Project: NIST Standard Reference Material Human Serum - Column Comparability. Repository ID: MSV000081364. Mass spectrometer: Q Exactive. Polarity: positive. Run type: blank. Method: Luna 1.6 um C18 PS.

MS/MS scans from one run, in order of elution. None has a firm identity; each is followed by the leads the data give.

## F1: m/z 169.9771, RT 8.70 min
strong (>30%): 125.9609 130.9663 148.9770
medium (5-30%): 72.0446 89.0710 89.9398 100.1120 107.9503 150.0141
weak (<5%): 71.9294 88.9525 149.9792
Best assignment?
Likely inorganic or metal-containing ion.

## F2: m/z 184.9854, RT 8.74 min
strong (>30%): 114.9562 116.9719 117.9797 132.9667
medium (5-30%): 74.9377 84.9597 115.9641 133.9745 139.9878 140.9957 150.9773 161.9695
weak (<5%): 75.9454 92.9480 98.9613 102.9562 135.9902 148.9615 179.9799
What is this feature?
Likely inorganic or metal-containing ion.

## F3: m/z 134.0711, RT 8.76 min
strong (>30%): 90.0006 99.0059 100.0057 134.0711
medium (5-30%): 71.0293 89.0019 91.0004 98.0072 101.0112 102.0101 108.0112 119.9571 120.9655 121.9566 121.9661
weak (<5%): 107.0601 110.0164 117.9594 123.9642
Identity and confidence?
Ion formula C7H8N3+; adduct and structure open. A better scan would help confirm this. Some main peaks are unassigned, so the spectrum may be mixed.

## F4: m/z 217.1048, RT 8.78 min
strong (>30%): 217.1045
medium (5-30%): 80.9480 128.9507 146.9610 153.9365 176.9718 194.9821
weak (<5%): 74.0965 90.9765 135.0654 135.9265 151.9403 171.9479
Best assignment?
Likely inorganic or metal-containing ion.

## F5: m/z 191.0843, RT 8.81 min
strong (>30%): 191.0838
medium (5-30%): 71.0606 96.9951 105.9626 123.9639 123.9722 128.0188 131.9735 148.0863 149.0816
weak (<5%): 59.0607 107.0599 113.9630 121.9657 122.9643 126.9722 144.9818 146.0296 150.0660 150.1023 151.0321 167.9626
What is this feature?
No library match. Formula: undetermined.

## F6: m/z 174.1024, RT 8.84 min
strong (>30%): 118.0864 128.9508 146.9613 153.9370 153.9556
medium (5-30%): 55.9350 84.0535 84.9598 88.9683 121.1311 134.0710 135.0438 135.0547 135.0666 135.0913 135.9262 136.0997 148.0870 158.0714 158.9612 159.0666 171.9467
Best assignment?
Tentative composition C10H12N3+. Another ion of the same compound would help confirm this. Some main peaks are unassigned, so the spectrum may be mixed.

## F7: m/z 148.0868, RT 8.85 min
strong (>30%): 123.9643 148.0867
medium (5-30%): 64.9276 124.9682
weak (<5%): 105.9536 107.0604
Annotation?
Tentative composition C8H10N3+. A better scan would help confirm this. Some main peaks are unassigned, so the spectrum may be mixed.

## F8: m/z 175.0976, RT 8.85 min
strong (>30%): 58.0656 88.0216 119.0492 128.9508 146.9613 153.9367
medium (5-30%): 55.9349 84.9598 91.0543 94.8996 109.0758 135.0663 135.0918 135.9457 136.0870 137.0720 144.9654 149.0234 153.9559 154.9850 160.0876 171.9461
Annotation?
Ion formula C9H11N4+; adduct and structure open. A better scan would help confirm this. Some main peaks are unassigned, so the spectrum may be mixed.

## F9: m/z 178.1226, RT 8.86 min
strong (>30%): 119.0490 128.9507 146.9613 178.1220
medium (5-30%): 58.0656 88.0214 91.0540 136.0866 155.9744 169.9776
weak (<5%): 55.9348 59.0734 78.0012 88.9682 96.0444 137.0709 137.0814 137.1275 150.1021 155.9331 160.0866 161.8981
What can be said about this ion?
Ion formula C11H16NO+; adduct and structure open.

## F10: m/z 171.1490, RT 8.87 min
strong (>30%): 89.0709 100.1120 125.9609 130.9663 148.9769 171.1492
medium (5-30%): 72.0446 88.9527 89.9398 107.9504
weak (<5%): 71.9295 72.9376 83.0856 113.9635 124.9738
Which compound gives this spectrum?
Tentative composition C9H19N2O+. Some main peaks are unassigned, so the spectrum may be mixed.

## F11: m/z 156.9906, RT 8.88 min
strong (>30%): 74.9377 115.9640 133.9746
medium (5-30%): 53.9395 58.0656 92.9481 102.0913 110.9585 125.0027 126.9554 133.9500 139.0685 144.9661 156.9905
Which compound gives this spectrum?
Likely inorganic or metal-containing ion.

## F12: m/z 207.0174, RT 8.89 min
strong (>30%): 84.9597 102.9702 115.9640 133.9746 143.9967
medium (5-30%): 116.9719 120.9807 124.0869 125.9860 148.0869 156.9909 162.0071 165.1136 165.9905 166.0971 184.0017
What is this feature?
Likely inorganic or metal-containing ion.

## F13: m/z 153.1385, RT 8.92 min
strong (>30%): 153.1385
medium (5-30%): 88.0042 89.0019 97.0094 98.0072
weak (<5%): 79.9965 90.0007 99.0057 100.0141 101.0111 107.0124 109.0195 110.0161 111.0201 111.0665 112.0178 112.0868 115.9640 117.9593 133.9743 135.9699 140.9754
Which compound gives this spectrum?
Tentative composition C9H17N2+. Another ion of the same compound would help confirm this.

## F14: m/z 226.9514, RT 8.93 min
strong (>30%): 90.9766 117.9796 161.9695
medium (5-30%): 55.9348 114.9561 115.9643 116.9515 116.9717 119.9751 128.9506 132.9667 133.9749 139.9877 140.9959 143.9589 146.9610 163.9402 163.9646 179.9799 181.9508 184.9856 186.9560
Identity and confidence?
Likely inorganic or metal-containing ion.

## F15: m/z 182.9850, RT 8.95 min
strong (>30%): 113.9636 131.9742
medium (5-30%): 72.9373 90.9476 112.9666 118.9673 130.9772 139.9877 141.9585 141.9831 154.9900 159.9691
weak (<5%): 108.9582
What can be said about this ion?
Likely inorganic or metal-containing ion.

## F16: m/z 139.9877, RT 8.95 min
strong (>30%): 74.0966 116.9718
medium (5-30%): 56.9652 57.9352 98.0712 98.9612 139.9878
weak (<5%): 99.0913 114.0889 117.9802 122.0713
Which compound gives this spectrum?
Likely inorganic or metal-containing ion. A better scan would help confirm this.

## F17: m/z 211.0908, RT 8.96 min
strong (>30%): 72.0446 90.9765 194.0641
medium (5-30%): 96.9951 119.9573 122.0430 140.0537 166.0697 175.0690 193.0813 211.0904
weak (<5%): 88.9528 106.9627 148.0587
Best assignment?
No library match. Formula: undetermined. Neutral losses: NH3 to 194.0641, 2 H2O to 175.0690.

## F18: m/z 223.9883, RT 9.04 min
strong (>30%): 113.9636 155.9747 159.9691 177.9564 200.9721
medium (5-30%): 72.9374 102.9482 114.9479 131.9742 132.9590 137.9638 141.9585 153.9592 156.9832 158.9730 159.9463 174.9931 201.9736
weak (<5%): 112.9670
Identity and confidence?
Likely inorganic or metal-containing ion.

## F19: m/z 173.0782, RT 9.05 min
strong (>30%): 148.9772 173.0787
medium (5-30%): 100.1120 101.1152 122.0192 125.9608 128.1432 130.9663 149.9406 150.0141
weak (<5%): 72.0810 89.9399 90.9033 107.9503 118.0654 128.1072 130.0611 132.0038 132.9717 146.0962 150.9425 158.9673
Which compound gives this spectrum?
Tentative composition C6H14NaO4+. The call may need more than this one scan. Some main peaks are unassigned, so the spectrum may be mixed.

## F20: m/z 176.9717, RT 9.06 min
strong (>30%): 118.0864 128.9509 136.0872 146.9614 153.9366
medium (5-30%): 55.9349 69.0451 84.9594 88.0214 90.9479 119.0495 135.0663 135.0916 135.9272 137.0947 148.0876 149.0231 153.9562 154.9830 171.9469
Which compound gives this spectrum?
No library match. Formula: undetermined. Neutral losses: CH2O to 146.9614.

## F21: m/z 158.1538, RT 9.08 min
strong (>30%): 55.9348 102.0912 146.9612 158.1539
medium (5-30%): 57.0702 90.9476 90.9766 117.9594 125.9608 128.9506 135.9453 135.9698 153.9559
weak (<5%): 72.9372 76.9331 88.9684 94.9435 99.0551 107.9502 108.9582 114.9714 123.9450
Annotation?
Likely formula C9H19NO ([M+H]+, ion C9H20NO+).

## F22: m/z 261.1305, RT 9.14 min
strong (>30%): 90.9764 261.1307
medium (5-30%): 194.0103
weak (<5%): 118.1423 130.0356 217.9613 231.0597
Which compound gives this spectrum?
Tentative composition C10H22NaO6+. Another ion of the same compound would help confirm this.
